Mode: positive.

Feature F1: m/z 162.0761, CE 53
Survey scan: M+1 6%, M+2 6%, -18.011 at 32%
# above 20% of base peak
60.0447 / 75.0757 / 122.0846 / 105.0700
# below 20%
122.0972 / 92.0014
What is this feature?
C6H12NO4+; most likely C6H11NO4 as [M+H]+. No structure assigned. Some main peaks are unassigned, so the spectrum may be mixed. tR 13.4 min.

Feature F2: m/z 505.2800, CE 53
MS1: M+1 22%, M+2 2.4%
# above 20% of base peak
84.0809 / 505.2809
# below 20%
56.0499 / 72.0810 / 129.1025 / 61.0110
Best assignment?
Fragments with one fitting formula: 129.1025 C6H13N2O+, 84.0809 C5H10N+, 72.0810 C4H10N+, 56.0499 C3H6N+. Tentative formulas, best first: C21H41N6O6S+ (91% of fragment height). tR 15.5 min.

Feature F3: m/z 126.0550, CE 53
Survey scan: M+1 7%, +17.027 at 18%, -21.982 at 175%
# above 20% of base peak
126.0552 [precursor] / 92.0017 / 108.0448 [C6H6NO+ loss of H2O] / 80.0495 [C5H6N+ loss of CH2O2]
# below 20%
81.0333 [C5H5O+ loss of CH3NO] / 53.0390 [C4H5+ loss of C2H3NO2] / 56.0498 [C3H6N+ loss of C3H2O2]
What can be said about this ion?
C6H8NO2+; most likely C6H7NO2 as [M+H]+. No structure assigned. Confidence 0.95. tR 15.7 min.
Candidates for C6H7NO2 [M+H]+, with the chance of each: 0.06 4-Aminocatechol, Nc1ccc(O)c(O)c1; 0.04 3-aminobenzene-1,2-diol, Nc1cccc(O)c1O; 0.90 not listed

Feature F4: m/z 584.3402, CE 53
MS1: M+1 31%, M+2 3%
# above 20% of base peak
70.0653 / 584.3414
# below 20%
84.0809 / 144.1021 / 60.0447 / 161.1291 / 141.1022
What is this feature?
Fragments with one fitting formula: 161.1291 C7H17N2O2+, 144.1021 C7H14NO2+, 84.0809 C5H10N+, 70.0653 C4H8N+, 60.0447 C2H6NO+. tR 15.8 min.

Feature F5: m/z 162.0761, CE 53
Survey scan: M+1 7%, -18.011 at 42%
# above 20% of base peak
116.0707 [C5H10NO2+ loss of CH2O2] / 162.0759 [precursor] / 84.0444 [C4H6NO+ loss of C2H6O3] / 103.0392 [C4H7O3+ loss of C2H5NO] / 60.0809 [C3H10N+] / 56.0500 [C3H6N+] / 85.0283 [C4H5O2+ loss of C2H7NO2] / 72.9320
What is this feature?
[M+H]+ of C6H11NO4; a weak lead is Glutamic acid gamma methyl ester, COC(=O)CCC(N)C(=O)O or something close to it. Likely class: Carboxylic acids and derivatives. Confidence 0.58. tR 16.1 min.
Candidates for C6H11NO4 [M+H]+, with the chance of each: 0.33 Glutamic acid gamma methyl ester, COC(=O)CCC(N)C(=O)O; 0.03 methyl glutamate, COC(=O)C(N)CCC(=O)O; 0.64 not listed

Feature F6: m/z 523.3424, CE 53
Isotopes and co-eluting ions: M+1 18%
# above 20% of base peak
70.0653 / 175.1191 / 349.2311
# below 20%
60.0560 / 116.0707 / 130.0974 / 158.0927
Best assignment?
Fragments with one fitting formula: 158.0927 C6H12N3O2+, 130.0974 C5H12N3O+, 116.0707 C5H10NO2+, 70.0653 C4H8N+. tR 16.5 min.

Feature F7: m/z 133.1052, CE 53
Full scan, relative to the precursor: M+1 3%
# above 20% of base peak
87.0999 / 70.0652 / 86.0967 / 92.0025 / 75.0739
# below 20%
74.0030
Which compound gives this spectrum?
Composition C6H14NO2+; not identified further. What was isolated is the M+1 isotope of that ion. tR 17.0 min.

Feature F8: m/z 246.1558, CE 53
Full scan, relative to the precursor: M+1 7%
# above 20% of base peak
70.0653 [C4H8N+] / 246.1570 [precursor] / 130.0865 [C6H12NO2+]
# below 20%
172.1083 [C7H14N3O2+ loss of C2H6N2O] / 187.1080 [C8H15N2O3+ loss of CH5N3] / 84.0811 [C5H10N+] / 58.0657 [C3H8N+] / 100.0759 [C5H10NO+] / 115.0872 [C5H11N2O+] / 112.0872 [C5H10N3+] / 117.1025 [C5H13N2O+] / 158.0821 [C7H12NO3+ loss of C2H8N4] / 127.0872 [C6H11N2O+] / 95.0607 [C5H7N2+] / 204.1691 / 72.0809 [C4H10N+] / 113.0602 [C6H9O2+]
Identity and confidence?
C9H20N5O3+; most likely C9H19N5O3 as [M+H]+. No structure assigned. Confidence 0.86. tR 17.3 min.

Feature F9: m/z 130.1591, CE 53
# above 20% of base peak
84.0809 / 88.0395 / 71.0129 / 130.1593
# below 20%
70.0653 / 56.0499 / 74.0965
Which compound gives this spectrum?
Best ion formula, uncertain: C8H20N+. Some main peaks are unassigned, so the spectrum may be mixed. The spectrum may be mixed. tR 17.4 min.

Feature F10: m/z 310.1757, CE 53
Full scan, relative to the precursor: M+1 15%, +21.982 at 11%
# above 20% of base peak
84.0809 [C5H10N+] / 310.1759 [precursor]
# below 20%
56.0499 [C3H6N+] / 92.0016 / 129.1026 [C6H13N2O+] / 293.1502 [C15H21N2O4+ loss of NH3]
Annotation?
[M+H]+ of C15H23N3O4; a weak lead is H-Lys-Tyr-OH, NCCCCC(N)C(=O)NC(Cc1ccc(O)cc1)C(=O)O or something close to it. Confidence 0.56. tR 17.6 min.
Candidates for C15H23N3O4 [M+H]+, with the chance of each: 0.56 H-Lys-Tyr-OH, NCCCCC(N)C(=O)NC(Cc1ccc(O)cc1)C(=O)O; 0.07 tyrosyllysine, NCCCCC(NC(=O)C(N)Cc1ccc(O)cc1)C(=O)O; 0.37 not listed

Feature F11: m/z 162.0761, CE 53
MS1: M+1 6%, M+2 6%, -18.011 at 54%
# above 20% of base peak
92.0007 / 116.0709 [C5H10NO2+ loss of CH2O2] / 60.0447 [C2H6NO+] / 98.0604 [C5H8NO+ loss of CH2O2 + H2O] / 162.0768 [precursor] / 80.0498 [C5H6N+ loss of CH6O4] / 97.0290 [C5H5O2+ loss of CH7NO2] / 84.0447 [C4H6NO+ loss of C2H6O3] / 103.0392 [C4H7O3+ loss of C2H5NO] / 92.0059 / 122.9354 / 56.0498 [C3H6N+]
Identity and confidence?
C6H12NO4+; most likely C6H11NO4 as [M+H]+. No structure assigned. Confidence 0.80. tR 17.9 min.

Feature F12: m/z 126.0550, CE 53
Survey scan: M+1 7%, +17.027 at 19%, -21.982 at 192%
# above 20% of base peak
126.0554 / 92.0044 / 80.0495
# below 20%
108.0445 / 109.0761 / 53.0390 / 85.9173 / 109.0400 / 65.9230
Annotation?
C6H8NO2+; most likely C6H7NO2 as [M+H]+. No structure assigned. tR 18.5 min.

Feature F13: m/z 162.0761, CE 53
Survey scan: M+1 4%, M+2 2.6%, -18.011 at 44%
# above 20% of base peak
162.0773 [precursor] / 116.0708 [C5H10NO2+ loss of CH2O2] / 144.0657 [C6H10NO3+ loss of H2O] / 56.0500 [C3H6N+] / 115.9648 / 126.0553 [C6H8NO2+ loss of 2 H2O] / 69.0338 [C4H5O+ loss of C2H7NO3] / 92.0033 / 130.1248 / 137.9182
Which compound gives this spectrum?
C6H12NO4+; most likely C6H11NO4 as [M+H]+. No structure assigned. Confidence 0.89. tR 19.0 min.
Candidates for C6H11NO4 [M+H]+, with the chance of each: 0.17 3-hydroxy-2-(2-oxopropylamino)propanoic acid, CC(=O)CNC(CO)C(=O)O; 0.83 not listed

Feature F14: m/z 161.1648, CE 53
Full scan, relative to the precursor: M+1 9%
# above 20% of base peak
72.0809 [C4H10N+ loss of C4H11NO] / 74.0602 [C3H8NO+ loss of C5H13N]
# below 20%
56.0498 [C3H6N+] / 116.1071 [C6H14NO+ loss of C2H7N] / 92.0036 / 120.0807 / 161.1649 [precursor] / 144.0811 / 70.0651 [C4H8N+ loss of C4H13NO] / 84.0809 [C5H10N+ loss of C3H11NO] / 102.0542 / 103.0542 / 120.0656 / 58.9945 / 93.8562
Identity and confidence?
C8H21N2O+; most likely C8H20N2O as [M+H]+. No structure assigned. Confidence 0.83. tR 19.5 min.
Candidates for C8H20N2O [M+H]+, with the chance of each: 0.32 2-[2-(dimethylamino)ethoxy]-N,N-dimethylethanamine, CN(C)CCOCCN(C)C; 0.68 not listed

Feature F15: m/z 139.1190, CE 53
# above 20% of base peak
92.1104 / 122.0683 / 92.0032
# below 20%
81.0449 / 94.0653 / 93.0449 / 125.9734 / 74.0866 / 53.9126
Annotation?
No annotation. tR 19.8 min.

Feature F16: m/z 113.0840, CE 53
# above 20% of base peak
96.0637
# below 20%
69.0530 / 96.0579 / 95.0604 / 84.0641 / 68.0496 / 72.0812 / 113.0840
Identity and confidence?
Fragments with one fitting formula: 72.0812 C4H10N+, 68.0496 C4H6N+. The spectrum may be mixed. tR 20.0 min.

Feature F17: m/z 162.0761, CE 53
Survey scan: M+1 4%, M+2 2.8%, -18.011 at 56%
# above 20% of base peak
162.0764 [precursor] / 144.0659 [C6H10NO3+ loss of H2O] / 97.0286 [C5H5O2+ loss of CH7NO2] / 84.0443 [C4H6NO+ loss of C2H6O3]
What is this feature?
C6H12NO4+; most likely C6H11NO4 as [M+H]+. No structure assigned. Confidence 0.75. tR 20.2 min.
Candidates, with the chance of each: 0.11 3-amino-3-deoxy-glucopyranose, NC1C(O)C(O)OC(CO)C1O as [M+H-H2O]+; 0.04 8-oxa-6-azabicyclo[3.2.1]octane-2,3,4-triol, OC1C2CNC(O2)C(O)C1O as [M+H]+; 0.85 not listed

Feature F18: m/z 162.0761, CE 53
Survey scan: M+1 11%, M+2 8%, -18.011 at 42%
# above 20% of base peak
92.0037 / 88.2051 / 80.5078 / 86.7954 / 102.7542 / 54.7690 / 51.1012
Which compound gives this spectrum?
Composition C6H12NO4+; not identified further. This scan alone may not settle the call. Some main peaks are unassigned, so the spectrum may be mixed. tR 20.8 min.

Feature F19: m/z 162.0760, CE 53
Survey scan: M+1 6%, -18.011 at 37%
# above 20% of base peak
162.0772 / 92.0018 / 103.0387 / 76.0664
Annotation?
Best ion formula, uncertain: C6H12NO4+. tR 22.7 min.

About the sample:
Source: Mus musculus
Mass spectrometer: Thermo Q Exactive Orbitrap
This injection: material: duodenum intestinal content; chromatography: HILIC; Merck SeQuant ZIC-HILIC (150 x 2.1 mm, 5 µm)
Dataset: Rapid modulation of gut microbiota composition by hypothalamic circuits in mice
